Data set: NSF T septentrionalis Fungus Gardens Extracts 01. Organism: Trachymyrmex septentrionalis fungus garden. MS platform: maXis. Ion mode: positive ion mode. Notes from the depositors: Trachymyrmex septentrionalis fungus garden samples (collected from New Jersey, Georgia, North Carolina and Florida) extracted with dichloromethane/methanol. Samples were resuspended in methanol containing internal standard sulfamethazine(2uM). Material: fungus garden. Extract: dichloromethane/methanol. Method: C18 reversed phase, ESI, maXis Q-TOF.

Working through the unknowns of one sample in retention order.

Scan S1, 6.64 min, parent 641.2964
230.1284:7 [C13H16N3O+]
289.1048:12 [C14H15N3O4+•]
291.0597:8 [C13H11N2O6+]
296.8959:7
300.2895:10
313.0972:14 [C20H13N2O2+]
321.0701:6
330.8484:7
331.1404:8 [C16H19N4O4+]
333.1715:9 [C20H21N4O+]
343.2509:12 [C22H33NO2+•]
348.1878:8
353.1487:8 [C20H21N2O4+]
373.9773:9
413.1212:11 [C20H19N3O7+•]
414.8105:8
424.3092:11
429.8652:8
436.9222:9
474.4189:8
494.2363:6 [C35H30N2O+•]
494.5733:12
503.2020:7
508.1657:7
514.2963:11 [C33H40NO4+]
520.2023:7
551.2057:10 [C34H31O7+ loss of C2H10N4]
563.0540:8
575.1324:7
581.2934:8
582.2802:7
591.2589:10 [C35H35N4O5+ loss of CH6O2]
597.0012:8
608.3718:9
639.3386:15
641.2957:100 [C36H41N4O7+ precursor]
Interpretation: Ion formula probably C36H41N4O7+. A better scan would help confirm this.
Chance of each structure for C36H40N4O7 [M+H]+: CCC1c2cc3[nH]c4c(c3C)C(=O)C(O)(C(=O)OC)c4c3nc(cc4[nH]c(cc(n2)C1C)c(C(C)=O)c4C)C(C)C3CCC(=O)OC: 0.14; CC(=O)OC(C)C1=C(C)c2cc3[nH]c(cc4[nH]c(cc5nc(cc1n2)C(C)=C5CCC(=O)O)c(CCC(=O)O)c4C)c(C)c3C(C)O: 0.12; CC(=O)OC(C)C1=C(C)c2cc3nc(cc4[nH]c(cc5[nH]c(cc1n2)c(C)c5C(C)O)c(C)c4CCC(=O)O)C(CCC(=O)O)=C3C: 0.09; not listed: 0.65

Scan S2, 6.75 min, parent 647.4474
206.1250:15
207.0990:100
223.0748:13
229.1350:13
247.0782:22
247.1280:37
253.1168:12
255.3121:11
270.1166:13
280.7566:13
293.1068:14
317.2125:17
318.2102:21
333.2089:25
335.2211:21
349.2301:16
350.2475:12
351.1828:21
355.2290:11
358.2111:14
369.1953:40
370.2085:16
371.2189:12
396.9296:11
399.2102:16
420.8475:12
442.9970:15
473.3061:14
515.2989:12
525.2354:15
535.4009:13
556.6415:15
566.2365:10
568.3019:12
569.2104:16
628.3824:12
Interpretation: Ion formula probably C36H64NaO8+. A better scan would help confirm this. Much of the strong signal is not assigned to this ion.

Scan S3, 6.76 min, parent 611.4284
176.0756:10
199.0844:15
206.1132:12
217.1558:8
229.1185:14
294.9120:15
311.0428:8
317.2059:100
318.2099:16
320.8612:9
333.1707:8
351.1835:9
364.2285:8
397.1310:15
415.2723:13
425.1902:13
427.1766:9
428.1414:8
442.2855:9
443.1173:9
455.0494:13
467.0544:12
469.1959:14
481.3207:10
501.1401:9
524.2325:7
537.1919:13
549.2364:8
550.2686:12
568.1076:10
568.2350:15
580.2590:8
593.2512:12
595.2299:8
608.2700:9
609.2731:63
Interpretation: Ion formula probably C36H60NaO6+. A better scan would help confirm this. Much of the strong signal is not assigned to this ion.

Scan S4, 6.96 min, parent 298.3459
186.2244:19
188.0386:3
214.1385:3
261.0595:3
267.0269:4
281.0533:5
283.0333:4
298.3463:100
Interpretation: Ion formula probably C20H44N+. A better scan would help confirm this.

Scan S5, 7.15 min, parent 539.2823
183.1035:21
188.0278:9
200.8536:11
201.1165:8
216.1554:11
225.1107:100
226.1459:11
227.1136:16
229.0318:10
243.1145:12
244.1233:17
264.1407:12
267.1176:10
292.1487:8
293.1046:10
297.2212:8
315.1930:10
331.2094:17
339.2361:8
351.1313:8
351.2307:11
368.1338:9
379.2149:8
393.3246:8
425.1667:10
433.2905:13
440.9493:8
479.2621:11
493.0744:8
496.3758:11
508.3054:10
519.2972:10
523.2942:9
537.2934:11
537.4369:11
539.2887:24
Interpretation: Ion formula probably C26H44NaO10+.

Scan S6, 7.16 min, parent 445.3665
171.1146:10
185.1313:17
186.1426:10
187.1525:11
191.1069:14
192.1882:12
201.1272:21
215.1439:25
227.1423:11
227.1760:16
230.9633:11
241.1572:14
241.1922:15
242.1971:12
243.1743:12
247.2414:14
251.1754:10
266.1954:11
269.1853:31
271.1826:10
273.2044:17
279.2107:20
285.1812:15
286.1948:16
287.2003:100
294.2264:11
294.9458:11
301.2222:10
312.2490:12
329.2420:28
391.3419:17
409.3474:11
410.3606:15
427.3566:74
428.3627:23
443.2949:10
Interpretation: The ion is C29H49O3+.

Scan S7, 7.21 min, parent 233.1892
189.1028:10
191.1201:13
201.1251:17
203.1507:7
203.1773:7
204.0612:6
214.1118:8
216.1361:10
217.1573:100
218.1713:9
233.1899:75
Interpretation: Ion formula probably C16H25O+. A better scan would help confirm this.

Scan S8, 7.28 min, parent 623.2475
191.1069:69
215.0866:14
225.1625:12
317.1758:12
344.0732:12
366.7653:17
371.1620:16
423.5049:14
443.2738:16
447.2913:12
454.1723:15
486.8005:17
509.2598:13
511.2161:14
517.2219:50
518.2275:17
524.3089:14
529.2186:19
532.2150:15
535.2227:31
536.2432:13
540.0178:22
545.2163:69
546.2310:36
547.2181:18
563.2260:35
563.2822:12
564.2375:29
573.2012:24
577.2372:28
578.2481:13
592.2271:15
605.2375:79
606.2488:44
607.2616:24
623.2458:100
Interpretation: Ion formula probably C34H39O11+.

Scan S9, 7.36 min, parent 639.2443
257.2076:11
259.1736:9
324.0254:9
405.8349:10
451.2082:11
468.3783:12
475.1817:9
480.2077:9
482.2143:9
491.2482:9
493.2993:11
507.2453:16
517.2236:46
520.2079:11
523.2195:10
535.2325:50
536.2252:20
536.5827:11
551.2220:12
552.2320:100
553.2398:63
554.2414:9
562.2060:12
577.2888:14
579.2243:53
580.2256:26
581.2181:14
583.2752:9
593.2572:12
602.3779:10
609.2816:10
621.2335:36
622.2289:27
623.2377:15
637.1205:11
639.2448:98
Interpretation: Ion formula probably C35H35N4O8+.

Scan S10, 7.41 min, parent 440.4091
165.0709:3
175.1464:4
191.1801:7 [C14H23+]
211.1102:5
239.1768:3
240.1709:3
243.2007:5
247.1179:5
263.0750:5
282.2737:3
283.2596:47
284.2685:13
285.1790:3
285.2715:3
295.1303:3
297.8035:4
299.2740:5
300.2891:7 [C18H38NO2+]
301.9773:5
305.9980:3
325.2301:4
340.3202:100 [C21H42NO2+]
340.3852:4
340.7987:4
341.0143:3
341.3251:26
342.3372:3
357.2356:5
366.3608:3
375.2437:3
384.3539:3
394.2828:4
397.3402:3
407.3475:4
423.3526:4
440.4095:15 [C27H54NO3+ precursor]
Interpretation: Ion formula probably C27H54NO3+. A better scan would help confirm this.

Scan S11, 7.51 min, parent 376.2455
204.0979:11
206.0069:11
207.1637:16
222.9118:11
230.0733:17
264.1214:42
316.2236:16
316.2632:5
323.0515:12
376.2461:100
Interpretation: Ion formula probably C20H35NNaO4+. A better scan would help confirm this.

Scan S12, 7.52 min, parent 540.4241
185.1344:3
203.1442:3
205.0894:2
210.1377:3
212.1525:3
233.0804:3
241.1363:2
251.1452:2
267.9783:3
268.0663:2
283.2650:32
284.2662:4
285.2675:2
291.1111:2
291.1533:4
295.2006:2
300.2892:6 [C18H38NO2+]
301.1292:3
306.1724:3
312.1872:4
340.3203:100 [C21H42NO2+]
341.3223:24
344.2316:2
364.8276:3
366.3356:6 [C23H44NO2+]
392.2823:3
393.0135:3
397.0613:3
445.3471:2
481.3630:2
484.3210:4
485.3516:3
503.3192:2
505.2842:3
506.2937:5
540.4257:10 [C31H58NO6+ precursor]
Interpretation: Ion formula probably C31H58NO6+. A better scan would help confirm this.

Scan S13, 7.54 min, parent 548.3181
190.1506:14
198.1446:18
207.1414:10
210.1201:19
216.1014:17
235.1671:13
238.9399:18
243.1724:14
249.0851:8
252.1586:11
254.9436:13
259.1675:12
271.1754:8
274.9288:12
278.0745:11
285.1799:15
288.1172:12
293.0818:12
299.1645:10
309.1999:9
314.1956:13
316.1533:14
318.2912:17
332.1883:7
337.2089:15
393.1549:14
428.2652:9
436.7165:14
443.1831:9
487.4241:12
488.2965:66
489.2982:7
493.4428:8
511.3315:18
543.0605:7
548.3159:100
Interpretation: Ion formula probably C28H47NNaO8+.

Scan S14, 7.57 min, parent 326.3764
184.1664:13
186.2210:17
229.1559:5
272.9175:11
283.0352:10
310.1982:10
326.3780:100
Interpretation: The ion is C22H48N+. A better scan would help confirm this.

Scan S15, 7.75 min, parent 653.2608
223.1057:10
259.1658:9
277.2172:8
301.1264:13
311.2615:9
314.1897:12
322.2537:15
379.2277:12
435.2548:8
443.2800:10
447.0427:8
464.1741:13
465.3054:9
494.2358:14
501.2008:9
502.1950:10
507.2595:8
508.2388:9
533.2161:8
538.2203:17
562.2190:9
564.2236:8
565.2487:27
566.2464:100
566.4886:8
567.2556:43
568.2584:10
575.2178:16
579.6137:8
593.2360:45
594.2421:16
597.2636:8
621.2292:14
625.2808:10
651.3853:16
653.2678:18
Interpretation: Ion formula probably C36H37N4O8+. This ion alone may not settle the call.

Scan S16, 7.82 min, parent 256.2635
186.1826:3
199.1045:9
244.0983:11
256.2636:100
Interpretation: Ion formula probably C16H34NO+. A better scan would help confirm this.
